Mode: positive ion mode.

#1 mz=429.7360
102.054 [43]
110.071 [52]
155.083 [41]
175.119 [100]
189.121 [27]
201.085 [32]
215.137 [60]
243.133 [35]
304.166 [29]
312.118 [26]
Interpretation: Low-mass fragments fit 102.054 C4H8NO2+. No formula scored well. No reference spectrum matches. Eluted at 2.6 min.

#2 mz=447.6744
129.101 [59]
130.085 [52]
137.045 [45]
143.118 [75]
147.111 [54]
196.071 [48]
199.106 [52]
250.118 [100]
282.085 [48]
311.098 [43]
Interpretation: Low-mass fragments fit 147.111 C6H15N2O2+, 143.118 C7H15N2O+. No formula scored well. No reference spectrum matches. Eluted at 0.5 min.

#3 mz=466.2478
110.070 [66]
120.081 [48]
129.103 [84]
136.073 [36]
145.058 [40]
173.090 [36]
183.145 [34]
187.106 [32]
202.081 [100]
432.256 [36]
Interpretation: Mass differences fit H2S to 432.256. No formula scored well. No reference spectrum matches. Eluted at 3.1 min.

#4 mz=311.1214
95.051 [19]
119.047 [29] C8H7O+
123.045 [30]
136.075 [100] C8H10NO+
147.044 [59] C9H7O2+
147.110 [19]
165.055 [95] C9H9O3+
180.086 [34] C6H14NO5+
182.082 [19] C9H12NO3+
202.084 [27] C12H12NO2+
Interpretation: Likely Glutamyltyrosine, NC(CCC(=O)NC(Cc1ccc(O)cc1)C(=O)O)C(=O)O or a close isomer (C14H18N2O6, [M+H]+). Likely class: Carboxylic acids and derivatives. Eluted at 0.6 min.
Chance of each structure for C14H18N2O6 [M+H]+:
  Glutamyltyrosine, NC(CCC(=O)NC(Cc1ccc(O)cc1)C(=O)O)C(=O)O: 0.47
  alpha-Glutamyl-Tyrosine, NC(CCC(=O)O)C(=O)NC(Cc1ccc(O)cc1)C(=O)O: 0.06
  tyrosylglutamic acid, NC(Cc1ccc(O)cc1)C(=O)NC(CCC(=O)O)C(=O)O: 0.04
  other: 0.43

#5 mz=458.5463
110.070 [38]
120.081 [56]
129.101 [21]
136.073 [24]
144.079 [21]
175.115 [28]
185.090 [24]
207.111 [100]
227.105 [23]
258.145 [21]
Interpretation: No formula scored well. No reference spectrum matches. Eluted at 3.2 min.

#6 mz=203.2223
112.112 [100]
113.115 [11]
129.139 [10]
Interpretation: Best ion formula, uncertain: C10H27N4+. Some main peaks are unassigned, so the spectrum may be mixed. Eluted at 0.2 min.

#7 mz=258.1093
104.107 [35] C5H14NO+
123.056 [81]
125.000 [100] C2H6O4P+
130.050 [17] C5H8NO3+
130.087 [25]
137.046 [92] C7H7NO2+•
138.043 [20]
147.110 [17]
157.101 [17]
184.073 [30] C5H15NO4P+ loss of C3H6O2
Interpretation: Best ion formula, uncertain: C8H21NO6P+. Eluted at 0.3 min.

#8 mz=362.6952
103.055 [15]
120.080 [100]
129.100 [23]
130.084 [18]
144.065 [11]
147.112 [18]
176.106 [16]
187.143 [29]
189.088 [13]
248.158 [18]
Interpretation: Low-mass fragments fit 144.065 C6H10NO3+. No formula scored well. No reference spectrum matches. Eluted at 3.1 min.

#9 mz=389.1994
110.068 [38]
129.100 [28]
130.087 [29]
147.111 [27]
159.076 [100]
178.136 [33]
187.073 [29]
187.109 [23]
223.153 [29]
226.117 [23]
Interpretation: Low-mass fragments fit 147.111 C6H15N2O2+, 130.087 C6H12NO2+. No formula scored well. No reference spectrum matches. Eluted at 0.9 min.

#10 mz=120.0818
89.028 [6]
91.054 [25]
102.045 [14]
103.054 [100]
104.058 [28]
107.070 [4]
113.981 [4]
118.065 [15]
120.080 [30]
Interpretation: Low-mass fragments fit 118.065 C8H8N+, 103.054 C8H7+, 91.054 C7H7+. No formula scored well. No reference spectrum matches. Eluted at 0.5 min.

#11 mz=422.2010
102.056 [9]
120.080 [100]
121.084 [13]
129.103 [13]
147.075 [16] C5H11N2O3+
177.101 [26] C10H13N2O+
191.118 [12] C11H15N2O+
205.096 [11] C11H13N2O2+
219.108 [15] C7H15N4O4+
276.132 [16] C14H18N3O3+
Interpretation: Likely formula C19H27N5O6 ([M+H]+, ion C19H28N5O6+). Likely class: Polypeptides. This scan alone may not settle the call. Eluted at 1.3 min.

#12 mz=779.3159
120.080 [19]
199.105 [23]
227.099 [40]
371.155 [19]
442.190 [29]
460.201 [100]
461.204 [24]
546.215 [22]
690.274 [29] C30H40N7O12+ loss of C3H7NO2
779.319 [81] C33H47N8O14+ precursor
Interpretation: Best ion formula, uncertain: C33H47N8O14+. Eluted at 2.7 min.
Chance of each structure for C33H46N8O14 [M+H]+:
  CC(NC(=O)C(CO)NC(=O)CNC(=O)C(CCC(=O)O)NC(=O)C1CCCN1C(=O)C(CC(=O)O)NC(=O)CNC(=O)C(N)Cc1ccccc1)C(=O)O (in silico): 0.15
  other: 0.85

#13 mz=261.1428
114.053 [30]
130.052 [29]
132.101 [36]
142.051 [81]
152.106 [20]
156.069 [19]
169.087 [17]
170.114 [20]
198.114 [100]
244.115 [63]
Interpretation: Ion formula C11H21N2O5+; adduct and structure open. This scan alone may not settle the call. Eluted at 1.2 min.

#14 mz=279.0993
103.054 [24] C8H7+
104.052 [57] C4H10NS+
120.081 [71]
129.100 [41]
130.048 [27] C5H8NO3+
133.031 [100] C5H9O2S+
136.076 [23] C8H10NO+
150.056 [35]
155.079 [24]
168.066 [68]
Interpretation: Tentatively gamma-Glutamylmethionine, CSCCC(NC(=O)CCC(N)C(=O)O)C(=O)O or a related isomer (C10H18N2O5S, [M+H]+). Eluted at 0.5 min.
Chance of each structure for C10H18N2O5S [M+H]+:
  gamma-Glutamylmethionine, CSCCC(NC(=O)CCC(N)C(=O)O)C(=O)O: 0.47
  Gaburedin F, CSCCC(NC(=O)NCCCC(=O)O)C(=O)O: 0.03
  other: 0.50

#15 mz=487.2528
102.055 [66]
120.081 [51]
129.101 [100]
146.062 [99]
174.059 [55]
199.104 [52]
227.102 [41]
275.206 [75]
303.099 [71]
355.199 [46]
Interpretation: Low-mass fragments fit 102.055 C4H8NO2+. No formula scored well. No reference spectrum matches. Eluted at 2.9 min.

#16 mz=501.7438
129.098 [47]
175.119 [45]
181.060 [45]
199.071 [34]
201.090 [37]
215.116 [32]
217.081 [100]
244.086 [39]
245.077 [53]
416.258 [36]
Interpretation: No formula scored well. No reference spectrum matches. Eluted at 2.8 min.

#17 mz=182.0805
91.054 [76] C7H7+ loss of C2H5NO3
95.049 [28] C6H7O+ loss of C3H5NO2
98.985 [27]
107.049 [21] C7H7O+ loss of C2H5NO2
117.056 [25] C8H7N+•
118.064 [20] C8H8N+ loss of CH2O2 + H2O
119.049 [74] C8H7O+ loss of CH5NO2
123.042 [48]
124.998 [46]
136.075 [100] C8H10NO+ loss of CH2O2
Interpretation: Ion formula C9H12NO3+; adduct and structure open. This scan alone may not settle the call. Eluted at 0.4 min.
Chance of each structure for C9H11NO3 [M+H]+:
  Tyrosine, NC(Cc1ccc(O)cc1)C(=O)O: 0.25
  o-Tyrosine, NC(Cc1ccccc1O)C(=O)O: 0.03
  3-Hydroxyphenylalanine, NC(Cc1cccc(O)c1)C(=O)O: 0.03
  other: 0.69

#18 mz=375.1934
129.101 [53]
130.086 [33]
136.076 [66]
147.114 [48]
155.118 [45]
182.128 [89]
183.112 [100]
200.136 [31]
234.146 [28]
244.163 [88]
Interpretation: Low-mass fragments fit 155.118 C8H15N2O+, 136.076 C8H10NO+. No formula scored well. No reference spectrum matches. Eluted at 0.8 min.

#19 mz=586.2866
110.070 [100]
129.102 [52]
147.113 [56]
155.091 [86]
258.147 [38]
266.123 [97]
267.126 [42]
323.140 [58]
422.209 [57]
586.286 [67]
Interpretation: No formula scored well. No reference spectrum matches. Eluted at 2.7 min.

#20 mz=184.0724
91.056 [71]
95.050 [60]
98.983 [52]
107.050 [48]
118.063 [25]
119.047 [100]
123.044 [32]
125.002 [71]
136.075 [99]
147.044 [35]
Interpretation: Ion formula C5H15NO4P+; adduct and structure open. This scan alone may not settle the call. Eluted at 0.4 min.

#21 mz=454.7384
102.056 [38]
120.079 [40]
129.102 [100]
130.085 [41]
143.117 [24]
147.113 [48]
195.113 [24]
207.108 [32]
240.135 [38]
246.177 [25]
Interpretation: Low-mass fragments fit 102.056 C4H8NO2+. No formula scored well. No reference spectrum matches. Eluted at 3.0 min.

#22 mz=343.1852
130.064 [82] C9H8N+
136.073 [18] C6H8N4+•
153.065 [43] C7H9N2O2+
155.080 [100] C7H11N2O2+
157.076 [21] C10H9N2+
170.061 [21]
284.139 [95] C16H18N3O2+ loss of CH5N3
285.135 [23] C15H17N4O2+ loss of C2H6N2
326.163 [35]
343.184 [70] C17H23N6O2+ precursor
Interpretation: Likely formula C17H22N6O2 ([M+H]+, ion C17H23N6O2+). This scan alone may not settle the call. Eluted at 1.0 min.
Chance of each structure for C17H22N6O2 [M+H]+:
  NC(N)=NCCCC1NC(=O)C(Cc2c[nH]c3ccccc23)NC1=O: 0.45
  other: 0.55

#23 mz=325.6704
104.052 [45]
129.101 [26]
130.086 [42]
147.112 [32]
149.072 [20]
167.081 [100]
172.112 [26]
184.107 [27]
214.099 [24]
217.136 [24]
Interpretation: No formula scored well. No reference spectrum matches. Eluted at 2.8 min.

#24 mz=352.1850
110.070 [9] C5H8N3+
119.047 [12] C6H5N3+•
120.080 [10]
132.102 [8] C6H14NO2+
136.075 [100] C8H10NO+
137.077 [9]
143.118 [9] C7H15N2O+
147.113 [11]
158.090 [7]
175.118 [7]
Interpretation: Tentatively Tyr-Gly-Leu, CC(C)CC(NC(=O)CNC(=O)C(N)Cc1ccc(O)cc1)C(=O)O or a related isomer (C17H25N3O5, [M+H]+). Eluted at 3.0 min.
Chance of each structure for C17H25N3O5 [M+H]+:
  Tyr-Gly-Leu, CC(C)CC(NC(=O)CNC(=O)C(N)Cc1ccc(O)cc1)C(=O)O: 0.23
  Tyr-Gly-Ile, CCC(C)C(NC(=O)CNC(=O)C(N)Cc1ccc(O)cc1)C(=O)O: 0.12
  Gly-Tyr-Leu, CC(C)CC(NC(=O)C(Cc1ccc(O)cc1)NC(=O)CN)C(=O)O: 0.07
  Tyr-Leu-Gly, CC(C)CC(NC(=O)C(N)Cc1ccc(O)cc1)C(=O)NCC(=O)O: 0.05
  Tyr-Ala-Val, CC(NC(=O)C(N)Cc1ccc(O)cc1)C(=O)NC(C(=O)O)C(C)C: 0.03
  other: 0.50

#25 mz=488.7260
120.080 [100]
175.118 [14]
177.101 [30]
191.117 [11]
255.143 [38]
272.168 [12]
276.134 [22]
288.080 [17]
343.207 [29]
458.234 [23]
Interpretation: No formula scored well. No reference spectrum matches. Eluted at 2.5 min.

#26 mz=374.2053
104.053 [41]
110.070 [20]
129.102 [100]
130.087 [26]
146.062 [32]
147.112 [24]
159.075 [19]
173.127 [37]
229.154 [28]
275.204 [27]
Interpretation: Low-mass fragments fit 130.087 C6H12NO2+. No formula scored well. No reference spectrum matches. Eluted at 2.9 min.

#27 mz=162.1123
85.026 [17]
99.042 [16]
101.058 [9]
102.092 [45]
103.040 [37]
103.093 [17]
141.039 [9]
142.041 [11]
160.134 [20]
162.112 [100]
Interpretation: Ion formula C7H16NO3+; adduct and structure open. This scan alone may not settle the call. Eluted at 0.3 min.

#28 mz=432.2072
129.065 [15] C5H9N2O2+
133.061 [100] C4H9N2O3+
181.062 [18]
189.120 [14]
199.072 [16] C8H11N2O4+
209.057 [18] C12H7N3O+•
210.040 [17]
216.095 [15]
227.066 [30] C9H11N2O5+
244.092 [50] C9H14N3O5+
Interpretation: Likely formula C17H29N5O8 ([M+H]+, ion C17H30N5O8+). This scan alone may not settle the call. Eluted at 0.5 min.
Chance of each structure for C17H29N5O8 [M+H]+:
  CC(NC(=O)C(CCC(N)=O)NC(=O)C(N)CC(=O)O)C(=O)NC(C(=O)O)C(C)C (in silico): 0.14
  other: 0.86

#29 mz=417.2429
116.069 [9]
130.048 [14] C5H8NO3+
156.112 [11] C7H14N3O+
157.060 [10] C6H9N2O3+
158.093 [20]
175.117 [63]
197.126 [14] C10H17N2O2+
225.117 [11] C6H17N4O5+
271.175 [35] C12H23N4O3+
417.243 [100] C17H33N6O6+ precursor
Interpretation: Likely formula C17H32N6O6 ([M+H]+, ion C17H33N6O6+). Likely class: Polypeptides. This scan alone may not settle the call. Eluted at 0.7 min.

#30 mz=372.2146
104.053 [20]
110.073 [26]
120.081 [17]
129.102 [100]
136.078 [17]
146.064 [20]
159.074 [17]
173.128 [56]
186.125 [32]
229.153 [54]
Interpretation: No formula scored well. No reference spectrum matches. Eluted at 3.0 min.

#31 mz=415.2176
129.100 [12]
161.089 [10]
168.099 [11] C7H12N4O+•
183.107 [18] C4H15N4O4+
187.106 [100] C8H15N2O3+
188.114 [14]
199.074 [9] C13H11O2+
201.122 [70] C9H17N2O3+
203.124 [12]
312.167 [9]
Interpretation: Likely formula C18H30N4O7 ([M+H]+, ion C18H31N4O7+). Likely class: Polypeptides. This scan alone may not settle the call. Eluted at 1.6 min.
Chance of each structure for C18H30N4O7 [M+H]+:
  CCC(C)C(NC(=O)C(N)CC(=O)O)C(=O)N1CCCC1C(=O)NC(C)C(=O)O (in silico): 0.07
  CC(C)CC(NC(=O)C(N)CC(=O)O)C(=O)N1CCCC1C(=O)NC(C)C(=O)O (in silico): 0.03
  other: 0.90

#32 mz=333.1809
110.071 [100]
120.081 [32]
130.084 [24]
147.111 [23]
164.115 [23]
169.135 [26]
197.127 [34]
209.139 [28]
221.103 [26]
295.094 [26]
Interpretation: Low-mass fragments fit 147.111 C6H15N2O2+. No formula scored well. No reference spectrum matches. Eluted at 0.6 min.

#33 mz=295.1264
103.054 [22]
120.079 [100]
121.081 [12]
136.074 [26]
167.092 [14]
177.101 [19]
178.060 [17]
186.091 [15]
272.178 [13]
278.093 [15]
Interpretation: Ion formula C14H19N2O5+; adduct and structure open. This scan alone may not settle the call. Eluted at 1.5 min.

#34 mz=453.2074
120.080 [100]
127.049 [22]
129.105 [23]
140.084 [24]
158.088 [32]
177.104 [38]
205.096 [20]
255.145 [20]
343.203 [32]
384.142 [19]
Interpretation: Low-mass fragments fit 127.049 C5H7N2O2+. No formula scored well. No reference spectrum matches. Eluted at 2.1 min.

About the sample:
Source: Mus musculus
Instrument: maXis
Preparation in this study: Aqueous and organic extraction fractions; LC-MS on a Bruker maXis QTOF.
Sample: extract: aqueous
Data set: Mouse dataset
